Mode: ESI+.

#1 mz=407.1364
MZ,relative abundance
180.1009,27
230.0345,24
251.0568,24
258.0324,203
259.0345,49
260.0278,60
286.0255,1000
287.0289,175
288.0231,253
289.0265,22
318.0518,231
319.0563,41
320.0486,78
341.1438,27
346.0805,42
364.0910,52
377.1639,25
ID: [M+H]+ of C20H23ClN2O5: Amlodipine metabolite M9, CCOC(=O)c1c(COCCN)nc(C)c(C(=O)OC)c1-c1ccccc1Cl. Some main peaks are unassigned, so the spectrum may be mixed. RT = 4.2 min

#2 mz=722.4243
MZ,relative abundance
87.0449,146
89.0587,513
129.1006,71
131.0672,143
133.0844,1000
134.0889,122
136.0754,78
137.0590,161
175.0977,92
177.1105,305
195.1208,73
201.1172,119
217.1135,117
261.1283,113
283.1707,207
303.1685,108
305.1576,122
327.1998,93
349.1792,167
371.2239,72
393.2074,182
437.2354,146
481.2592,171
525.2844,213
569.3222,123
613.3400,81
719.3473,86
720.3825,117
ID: By mass alone: 137.0590 C8H9O2+, 89.0587 C4H9O2+. Possible markers: 89.0587 (polyethylene glycol unit). RT = 4.2 min

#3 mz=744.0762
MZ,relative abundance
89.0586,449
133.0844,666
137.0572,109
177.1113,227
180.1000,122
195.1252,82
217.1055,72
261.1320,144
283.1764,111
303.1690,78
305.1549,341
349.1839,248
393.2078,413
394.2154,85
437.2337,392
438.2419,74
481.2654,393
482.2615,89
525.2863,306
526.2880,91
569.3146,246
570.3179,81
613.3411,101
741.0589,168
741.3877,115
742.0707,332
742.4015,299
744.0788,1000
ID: By mass alone: 89.0586 C4H9O2+. Possible markers: 89.0586 (polyethylene glycol unit). RT = 4.2 min

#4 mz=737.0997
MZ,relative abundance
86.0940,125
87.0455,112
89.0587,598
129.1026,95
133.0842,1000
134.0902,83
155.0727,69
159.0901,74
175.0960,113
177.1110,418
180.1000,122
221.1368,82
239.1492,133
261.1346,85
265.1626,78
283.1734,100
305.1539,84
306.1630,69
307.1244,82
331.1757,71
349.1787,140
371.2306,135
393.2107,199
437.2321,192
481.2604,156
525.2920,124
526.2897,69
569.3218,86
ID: By mass alone: 159.0901 C10H11N2+, 89.0587 C4H9O2+. Possible markers: 89.0587 (polyethylene glycol unit). RT = 4.2 min

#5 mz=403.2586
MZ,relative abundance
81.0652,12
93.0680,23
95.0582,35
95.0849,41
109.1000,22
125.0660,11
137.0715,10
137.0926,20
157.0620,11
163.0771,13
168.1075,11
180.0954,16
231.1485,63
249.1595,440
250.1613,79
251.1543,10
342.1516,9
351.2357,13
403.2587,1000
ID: By mass alone: 109.1000 C8H13+, 95.0849 C7H11+. RT = 4.4 min

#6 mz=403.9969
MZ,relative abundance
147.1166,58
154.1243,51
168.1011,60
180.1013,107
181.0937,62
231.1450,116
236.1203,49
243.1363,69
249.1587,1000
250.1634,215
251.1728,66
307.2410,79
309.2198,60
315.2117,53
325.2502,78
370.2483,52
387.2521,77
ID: Ion formula C14H11N3NaO6S2+; adduct and structure open. Another ion of the same compound would help confirm this. RT = 4.4 min

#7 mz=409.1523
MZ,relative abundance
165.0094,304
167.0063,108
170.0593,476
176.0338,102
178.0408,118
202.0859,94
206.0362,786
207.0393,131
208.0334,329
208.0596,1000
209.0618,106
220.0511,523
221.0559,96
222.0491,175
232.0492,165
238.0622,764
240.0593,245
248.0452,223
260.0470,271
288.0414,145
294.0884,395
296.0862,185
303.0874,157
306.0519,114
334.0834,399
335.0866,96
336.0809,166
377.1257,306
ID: [M+H]+ of C20H25ClN2O5: amlodipine, CCOC(=O)C1=C(COCCN)NC(C)=C(C(=O)OC)C1c1ccccc1Cl. RT = 4.5 min

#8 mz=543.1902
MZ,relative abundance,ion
148.0749,113,C9H10NO+
180.1043,51,C7H18NO2S+
249.0314,193,
301.1525,41,
356.0821,159,
357.0854,38,
370.0988,61,
374.1143,1000,
375.1169,347,
376.1102,78,
398.0883,40,
399.1012,56,
400.0937,554,
401.0945,96,
402.0941,93,C18H21NNaO6S+
415.0924,112,
416.0930,68,
418.1053,81,
419.1076,36,
427.1899,38,
523.1946,50,
540.3293,35,
541.1735,47,
543.1883,216,C24H32N4NaO7S+ precursor
ID: [M+Na]+ of C24H32N4O7S; best candidate, uncertain: CCC1=C(C)CN(C(=O)NCCc2ccc(S(=O)(=O)NC(=O)NC3CCC(C(=O)O)CC3)cc2)C1=O. Another ion of the same compound would help confirm this. Estimated probability 0.62. RT = 4.7 min

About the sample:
Species: Homo sapiens
Mass spectrometer: maXis
Preparation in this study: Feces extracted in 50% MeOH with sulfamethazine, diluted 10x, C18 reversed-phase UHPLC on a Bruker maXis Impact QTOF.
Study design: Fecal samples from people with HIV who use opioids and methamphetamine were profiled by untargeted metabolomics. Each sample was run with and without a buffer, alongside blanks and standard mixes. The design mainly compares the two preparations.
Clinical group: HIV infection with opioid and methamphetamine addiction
Extract: 50% methanol
Material: feces
Method: C18 RP-UHPLC, Bruker maXis Impact
Treatment: no buffer
Dataset: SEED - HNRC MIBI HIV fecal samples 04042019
Keywords: CMI, SEED, HIV, fecal, Human
Repository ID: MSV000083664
